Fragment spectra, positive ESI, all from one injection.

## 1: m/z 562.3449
84.0812 3
86.0970 5
87.0447 30 C4H7O2+
89.0604 100 C4H9O2+
113.0602 26 C6H9O2+
116.0709 5
131.0707 6 C6H11O3+
133.0862 65 C6H13O3+
175.0971 5 C8H15O4+
177.1124 19 C8H17O4+
213.1235 5
219.1226 4
221.1380 4 C10H21O5+
527.3069 14 C24H47O12+ (loss of H2O + NH3)
Annotation: Best ion formula, uncertain: C24H52NO13+. RT = 4.3 min.
Structure candidates for C24H48O13 [M+NH4]+, most likely first: O=CCOCCOCCOCCOCCOCCOCCOCCOCCOCCOCCOCCO 0.26; COC(=O)CCOCCOCCOCCOCCOCCOCCOCCOCCOCCOCCO 0.04; something else 0.70

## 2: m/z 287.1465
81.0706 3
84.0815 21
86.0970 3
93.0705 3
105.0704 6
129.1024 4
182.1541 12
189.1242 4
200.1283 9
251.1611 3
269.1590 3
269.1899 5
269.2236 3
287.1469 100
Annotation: Fragments with one fitting formula: 105.0704 C8H9+, 93.0705 C7H9+, 86.0970 C5H12N+, 84.0815 C5H10N+, 81.0706 C6H9+. RT = 4.4 min

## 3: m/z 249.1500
79.0550 3 C6H7+
81.0706 4 C6H9+
91.0548 5 C7H7+
95.0861 4 C7H11+
105.0705 3 C8H9+
107.0860 3 C8H11+
109.1018 5 C8H13+
131.0858 9 C10H11+
149.1328 3 C11H17+
159.0806 4 C11H11O+ (loss of C4H10O2)
177.0912 35 C11H13O2+ (loss of C4H8O)
179.0566 9
231.1375 13 C15H19O2+ (loss of H2O)
249.1481 100 precursor
Annotation: Ion C15H21O3+, likely [M+H]+ of C15H20O3; structure open. RT = 4.4 min

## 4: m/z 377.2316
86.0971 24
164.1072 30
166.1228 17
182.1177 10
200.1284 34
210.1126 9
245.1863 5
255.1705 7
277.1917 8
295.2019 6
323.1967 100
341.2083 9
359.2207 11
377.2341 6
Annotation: Mass differences fit H2O to 359.2207. Fragments with one fitting formula: 86.0971 C5H12N+. RT = 4.4 min

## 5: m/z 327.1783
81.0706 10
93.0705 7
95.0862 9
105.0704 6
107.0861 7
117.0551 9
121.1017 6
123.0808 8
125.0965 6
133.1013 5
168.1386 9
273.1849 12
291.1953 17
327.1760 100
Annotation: Fragments with one fitting formula: 133.1013 C10H13+, 125.0965 C8H13O+, 123.0808 C8H11O+, 121.1017 C9H13+, 117.0551 C5H9O3+, 107.0861 C8H11+, 105.0704 C8H9+, 95.0862 C7H11+, 93.0705 C7H9+, 81.0706 C6H9+. RT = 4.4 min

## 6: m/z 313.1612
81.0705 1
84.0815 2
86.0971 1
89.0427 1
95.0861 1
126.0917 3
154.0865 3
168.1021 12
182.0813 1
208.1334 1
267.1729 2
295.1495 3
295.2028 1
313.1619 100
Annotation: Formula candidates: C11H25N2O8+, score 0.90. The first would be C11H24N2O8 as [M+H]+. Assuming C11H25N2O8+: peaks explained: 295.1495 C11H23N2O7+, 182.0813 C9H12NO3+, 168.1021 C9H14NO2+, 154.0865 C8H12NO2+, 126.0917 C7H12NO+, 95.0861 C7H11+, 86.0971 C5H12N+, 84.0815 C5H10N+, 81.0705 C6H9+. RT = 4.4 min

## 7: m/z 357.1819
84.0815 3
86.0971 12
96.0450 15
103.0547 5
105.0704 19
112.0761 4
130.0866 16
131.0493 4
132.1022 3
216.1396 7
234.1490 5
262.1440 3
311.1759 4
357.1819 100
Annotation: Mass differences fit CH2O2 to 311.1759. Formula candidates: C20H25N2O4+, score 0.87. The first would be C20H24N2O4 as [M+H]+. Assuming C20H25N2O4+: assigned ions: 311.1759 C19H23N2O2+, 262.1440 C15H20NO3+, 234.1490 C14H20NO2+, 216.1396 C14H18NO+, 132.1022 C6H14NO2+, 131.0493 C9H7O+, 130.0866 C6H12NO2+, 112.0761 C6H10NO+, 105.0704 C8H9+, 103.0547 C8H7+, 96.0450 C5H6NO+, 86.0971 C5H12N+, 84.0815 C5H10N+. RT = 4.4 min

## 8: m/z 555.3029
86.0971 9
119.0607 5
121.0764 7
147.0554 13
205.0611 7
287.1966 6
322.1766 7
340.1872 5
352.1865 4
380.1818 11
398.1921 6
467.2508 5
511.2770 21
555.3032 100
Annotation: Fragments with one fitting formula: 121.0764 C7H9N2+, 119.0607 C7H7N2+, 86.0971 C5H12N+. Formula candidates: C26H43N4O9+, score 0.32. RT = 4.5 min

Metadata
Organism: Mus musculus
Mass spectrometer: Q Exactive
Preparation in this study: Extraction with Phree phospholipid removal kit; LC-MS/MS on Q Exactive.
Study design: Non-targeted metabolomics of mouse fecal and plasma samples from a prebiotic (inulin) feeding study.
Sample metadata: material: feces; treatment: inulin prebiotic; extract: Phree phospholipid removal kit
Study: Plasma and Fecal Samples
